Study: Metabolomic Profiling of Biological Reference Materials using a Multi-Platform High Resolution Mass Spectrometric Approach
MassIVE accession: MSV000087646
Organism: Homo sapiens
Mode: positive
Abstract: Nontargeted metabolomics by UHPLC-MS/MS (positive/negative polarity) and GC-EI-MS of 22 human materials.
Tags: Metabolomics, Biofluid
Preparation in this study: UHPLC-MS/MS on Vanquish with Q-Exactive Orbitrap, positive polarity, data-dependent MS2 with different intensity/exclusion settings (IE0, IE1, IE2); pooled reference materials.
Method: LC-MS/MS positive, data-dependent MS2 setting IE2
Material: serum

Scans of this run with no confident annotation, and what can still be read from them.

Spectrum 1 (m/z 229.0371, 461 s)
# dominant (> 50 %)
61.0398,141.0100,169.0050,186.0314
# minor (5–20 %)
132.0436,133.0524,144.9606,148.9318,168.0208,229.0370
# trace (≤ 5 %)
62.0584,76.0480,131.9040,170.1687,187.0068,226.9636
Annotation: Likely formula C9H9ClN2O3 ([M+H]+, ion C9H10ClN2O3+). Estimated probability 0.74.
Peak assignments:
- m/z 229.0370 C9H10ClN2O3+ precursor
- m/z 186.0314 C8H9ClNO2+ (loss of HNCO)
- m/z 169.0050 C8H6ClO2+ (loss of CH4N2O)
- m/z 168.0208 C8H7ClNO+ (loss of CH3NO2)
- m/z 141.0100 C7H6ClO+ (loss of C2H4N2O2)
- m/z 132.0436 C8H6NO+ (loss of CH4ClNO2)

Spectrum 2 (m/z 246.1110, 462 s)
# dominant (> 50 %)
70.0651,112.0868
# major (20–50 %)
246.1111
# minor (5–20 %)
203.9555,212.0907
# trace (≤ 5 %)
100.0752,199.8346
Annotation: By mass alone: 112.0868 C5H10N3+, 70.0651 C4H8N+. Often a marker: 70.0651 (proline immonium); isomers are possible.

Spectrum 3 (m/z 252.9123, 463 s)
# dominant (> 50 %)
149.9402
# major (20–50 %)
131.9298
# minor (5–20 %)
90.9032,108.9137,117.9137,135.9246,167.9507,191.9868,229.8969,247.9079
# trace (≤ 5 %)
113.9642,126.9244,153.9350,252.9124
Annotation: Reads as inorganic or metal-containing ion. Estimated probability 0.80.
